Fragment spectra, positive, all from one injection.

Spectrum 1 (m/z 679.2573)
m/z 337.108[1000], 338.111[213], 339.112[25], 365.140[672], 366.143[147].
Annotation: Best ion formula, uncertain: C38H40NaO10+. This ion alone may not settle the call. Estimated probability 0.62. Retention time: 6.6 min.

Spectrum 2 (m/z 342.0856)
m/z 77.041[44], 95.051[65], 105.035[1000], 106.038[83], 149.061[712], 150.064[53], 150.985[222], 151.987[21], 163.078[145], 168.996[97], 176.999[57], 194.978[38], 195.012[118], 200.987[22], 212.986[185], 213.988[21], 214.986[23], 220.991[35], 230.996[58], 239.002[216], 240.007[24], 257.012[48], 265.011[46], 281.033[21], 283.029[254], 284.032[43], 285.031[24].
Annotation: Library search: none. Ranked ion formulas (unconfirmed): C13H17N3O6P+ (score 0.18, explains 94%). Retention time: 6.0 min.

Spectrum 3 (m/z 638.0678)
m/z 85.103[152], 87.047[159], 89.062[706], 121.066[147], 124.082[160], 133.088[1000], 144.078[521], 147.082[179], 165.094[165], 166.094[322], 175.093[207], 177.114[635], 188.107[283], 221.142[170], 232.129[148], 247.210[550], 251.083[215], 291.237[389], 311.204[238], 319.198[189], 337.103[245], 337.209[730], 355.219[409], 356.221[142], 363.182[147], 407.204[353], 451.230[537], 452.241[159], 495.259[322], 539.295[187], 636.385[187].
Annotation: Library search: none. No confident formula. Low-mass fragments fit 89.062 C4H9O2+, 85.103 C6H13+. Possible markers: 89.062 (polyethylene glycol unit). Retention time: 6.9 min.

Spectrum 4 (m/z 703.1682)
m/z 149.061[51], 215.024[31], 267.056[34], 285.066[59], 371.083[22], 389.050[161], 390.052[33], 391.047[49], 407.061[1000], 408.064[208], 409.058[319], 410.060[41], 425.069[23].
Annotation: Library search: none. Ranked ion formulas (unconfirmed): C24H35N2O22+ (score 0.09, explains 97%). Retention time: 6.1 min.

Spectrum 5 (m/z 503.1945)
m/z 99.046[73] (C5H7O2+), 105.034[199] (C7H5O+), 149.060[1000] (C9H9O2+), 150.063[116], 193.090[49], 197.013[37], 282.089[47], 391.080[53].
Annotation: C26H31O10+; most likely C26H30O10 as [M+H]+. No structure assigned. A better scan would help confirm this. Estimated probability 0.71. Retention time: 6.2 min.
Candidates for C26H30O10 [M+H]+, with the chance of each: 11% O=C(CCC(=O)OCCOCCOC(=O)c1ccccc1)OCCOCCOC(=O)c1ccccc1 (in silico) | 89% something else

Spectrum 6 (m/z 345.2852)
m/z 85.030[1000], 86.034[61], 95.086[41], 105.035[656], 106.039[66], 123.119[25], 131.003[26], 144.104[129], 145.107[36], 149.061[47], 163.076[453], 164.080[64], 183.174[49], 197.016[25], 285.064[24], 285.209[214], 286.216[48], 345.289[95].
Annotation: Best ion formula, uncertain: C19H38NO4+. The selected precursor is its M+1 isotope peak. Estimated probability 0.69. Retention time: 5.7 min.

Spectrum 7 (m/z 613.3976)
m/z 119.090[53], 127.112[161] (C8H15O+), 135.119[60] (C10H15+), 141.019[163] (C6H5O4+), 147.118[56] (C11H15+), 159.028[93] (C6H7O5+), 161.135[60], 189.164[52] (C14H21+), 201.166[162] (C15H21+), 253.198[65] (C19H25+), 255.210[111] (C19H27+), 273.226[57], 297.129[75] (C22H17O+), 299.145[53] (C22H19O+), 329.150[256] (C12H25O10+), 330.156[87], 331.158[54], 337.105[125], 338.102[53], 355.335[54] (C26H43+), 365.139[65], 365.322[479], 366.327[98], 381.318[132], 382.325[57], 383.333[1000] (C27H43O+), 384.337[459], 385.193[67], 399.331[113] (C27H43O2+), 401.339[89] (C27H45O2+), 541.360[61] (C33H49O6+ (loss of H8O4)), 559.359[92] (C33H51O7+ (loss of 3 H2O)), 581.239[151], 582.235[78], 583.242[59], 611.331[89].
Annotation: [M+H]+ of C33H56O10; a weak lead is cholestane-3,7,12,25-tetrol-3-glucuronide, CC(CCCC(C)(C)O)C1CCC2C3C(O)CC4CC(OC5OC(C(=O)O)C(O)C(O)C5O)CCC4(C)C3CC(O)C12C or something close to it. Estimated probability 0.50. Retention time: 5.5 min.
Candidates for C33H56O10 [M+H]+, with the chance of each: 19% cholestane-3,7,12,25-tetrol-3-glucuronide, CC(CCCC(C)(C)O)C1CCC2C3C(O)CC4CC(OC5OC(C(=O)O)C(O)C(O)C5O)CCC4(C)C3CC(O)C12C | 81% something else

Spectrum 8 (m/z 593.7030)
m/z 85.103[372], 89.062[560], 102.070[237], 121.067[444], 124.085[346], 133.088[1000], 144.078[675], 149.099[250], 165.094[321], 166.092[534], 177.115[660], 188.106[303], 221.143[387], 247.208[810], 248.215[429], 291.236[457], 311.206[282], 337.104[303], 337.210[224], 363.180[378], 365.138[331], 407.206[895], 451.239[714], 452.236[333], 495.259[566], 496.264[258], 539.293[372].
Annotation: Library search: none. No confident formula. Low-mass fragments fit 89.062 C4H9O2+, 85.103 C6H13+. Possible markers: 89.062 (polyethylene glycol unit). Retention time: 6.9 min.

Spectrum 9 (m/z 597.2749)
m/z 141.018[59] (C6H5O4+), 279.116[51], 283.154[44], 285.125[76] (C16H17N2O3+), 297.125[495] (C17H17N2O3+), 298.128[130], 299.140[72], 311.142[456], 312.144[61], 317.156[33] (C22H21O2+), 367.340[70], 407.061[104], 595.314[39], 597.277[1000] (C34H37N4O6+ precursor).
Annotation: C34H37N4O6+; most likely C34H36N4O6 as [M+H]+. No structure assigned. Likely class: Tetrapyrroles and derivatives. Estimated probability 0.86. Retention time: 5.9 min.

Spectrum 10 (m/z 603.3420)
m/z 83.090[32], 97.104[85], 107.084[41] (C8H11+), 125.099[253], 135.080[69] (C9H11O+), 143.106[39], 149.060[41] (C9H9O2+), 153.090[123] (C9H13O2+), 154.097[40], 171.079[33], 171.104[168] (C9H15O3+), 189.113[456] (C9H17O4+), 190.115[57], 227.089[41] (C18H11+), 227.129[1000] (C12H19O4+), 228.134[126], 245.137[129] (C12H21O5+), 261.106[40], 337.112[49] (C13H21O10+), 365.137[139], 379.215[91] (C21H31O6+), 397.225[461] (C21H33O7+), 398.230[133], 407.068[38], 409.060[60], 415.236[622] (C21H35O8+ (loss of C9H16O4)), 416.235[108], 417.244[48], 545.219[32], 549.311[63] (C30H45O9+ (loss of 3 H2O)), 550.318[45], 567.320[127] (C30H47O10+ (loss of 2 H2O)), 568.325[107], 582.246[41], 585.329[127] (C30H49O11+ (loss of H2O)), 586.339[35].
Annotation: Best ion formula, uncertain: C30H51O12+. Retention time: 5.8 min.

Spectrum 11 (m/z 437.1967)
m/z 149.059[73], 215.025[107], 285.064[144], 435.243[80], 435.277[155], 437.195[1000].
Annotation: Best ion formula, uncertain: C24H30NaO6+. A better scan would help confirm this. Retention time: 5.8 min.

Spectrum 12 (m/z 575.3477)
m/z 83.087[48] (C6H11+), 97.100[56], 125.098[284] (C8H13O+), 143.107[68] (C8H15O2+), 153.093[89] (C9H13O2+), 171.104[278] (C9H15O3+), 189.113[402] (C9H17O4+), 190.118[72], 227.129[398] (C12H19O4+), 233.080[64] (C13H13O4+), 245.140[219] (C12H21O5+), 261.114[554] (C15H17O4+), 262.111[83], 285.062[57] (C12H13O8+), 299.142[55] (C22H19O+), 337.106[1000], 338.113[205], 365.140[574], 366.142[69], 369.229[229] (C20H33O6+), 387.242[326] (C20H35O7+ (loss of C9H16O4)), 388.244[90], 397.234[57], 415.239[110] (C21H35O8+ (loss of C8H16O3)), 539.326[99] (C29H47O9+ (loss of 2 H2O)), 557.335[111] (C29H49O10+ (loss of H2O)), 558.326[49].
Annotation: Best ion formula, uncertain: C29H51O11+. Estimated probability 0.69. Retention time: 5.7 min.

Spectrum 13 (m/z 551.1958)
m/z 105.035[101] (C7H5O+), 149.061[1000] (C9H9O2+), 150.064[133], 193.087[74] (C11H13O3+), 337.104[29], 338.109[38].
Annotation: C30H31O10+; most likely C30H30O10 as [M+H]+. No structure assigned. A better scan would help confirm this. Estimated probability 0.91. Retention time: 6.7 min.
Candidates for C30H30O10 [M+H]+, with the chance of each: 19% O=C(OCCOCCOC(=O)c1ccccc1C(=O)OCCOCCOC(=O)c1ccccc1)c1ccccc1 (in silico) | 81% something else

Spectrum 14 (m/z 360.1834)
m/z 105.035[432] (C7H5O+), 149.061[1000] (C9H9O2+), 150.063[150], 163.077[57] (C10H11O2+ (loss of C10H15NO3)), 215.025[26].
Annotation: Best ion formula, uncertain: C20H26NO5+. Estimated probability 0.53. Retention time: 6.0 min.

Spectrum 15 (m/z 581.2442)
m/z 225.104[89] (C14H13N2O+), 227.119[45] (C14H15N2O+), 238.110[48] (C12H16NO4+), 251.118[84], 253.132[60], 267.117[85], 267.156[42], 284.119[55] (C19H14N3+), 285.127[162], 286.130[54], 297.127[166], 299.142[62], 337.104[44], 385.145[49], 386.150[55] (C23H20N3O3+ (loss of C10H13NO3)), 434.177[97], 435.185[102] (C27H23N4O2+ (loss of C6H10O4)), 449.203[265] (C28H25N4O2+ (loss of C5H8O4)), 450.204[72], 463.218[53], 464.219[43], 493.193[131] (C29H25N4O4+ (loss of C4H8O2)), 494.197[64], 507.210[90] (C30H27N4O4+ (loss of C3H6O2)), 508.214[1000] (C32H30NO5+ (loss of CH3N3O)), 509.217[339], 510.226[191] (C32H32NO5+ (loss of CHN3O)), 511.231[45], 522.234[89], 523.239[59] (C31H31N4O4+ (loss of C2H2O2)), 537.247[50] (C32H33N4O4+ (loss of CO2)), 563.227[48] (C33H31N4O5+ (loss of H2O)), 566.222[300], 567.229[80] (C32H31N4O6+ (loss of CH2)), 568.238[53], 581.244[883] (C33H33N4O6+ precursor).
Annotation: C33H33N4O6+; most likely C33H32N4O6 as [M+H]+. No structure assigned. Estimated probability 0.78. Retention time: 5.8 min.

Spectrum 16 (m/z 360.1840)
m/z 95.051[21], 105.035[975] (C7H5O+), 106.038[67], 160.992[21], 163.077[1000] (C10H11O2+ (loss of C10H15NO3)), 164.081[77], 179.003[46], 197.014[90], 215.024[135].
Annotation: Tentatively Di(propylene glycol) dibenzoate, CC(COCC(C)OC(=O)c1ccccc1)OC(=O)c1ccccc1 (C20H22O5, [M+NH4]+). Estimated probability 0.62. Retention time: 6.8 min.
Candidates for C20H22O5 [M+NH4]+, with the chance of each: 62% Di(propylene glycol) dibenzoate, CC(COCC(C)OC(=O)c1ccccc1)OC(=O)c1ccccc1 | 14% 2-(2-benzoyloxypropoxy)propyl benzoate, CC(COC(=O)c1ccccc1)OCC(C)OC(=O)c1ccccc1 | 6% 2-(1-benzoyloxypropan-2-yloxy)propyl benzoate, CC(COC(=O)c1ccccc1)OC(C)COC(=O)c1ccccc1 | 4% 3-(3-benzoyloxypropoxy)propyl benzoate, O=C(OCCCOCCCOC(=O)c1ccccc1)c1ccccc1 | 14% something else

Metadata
Organism: Homo sapiens
MS platform: maXis
Preparation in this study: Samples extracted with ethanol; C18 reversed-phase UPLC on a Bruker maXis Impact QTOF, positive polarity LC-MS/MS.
Material: feces
Method: C18 RP-UPLC maXis Impact positive mode
Clinical group: healthy late preterm infant
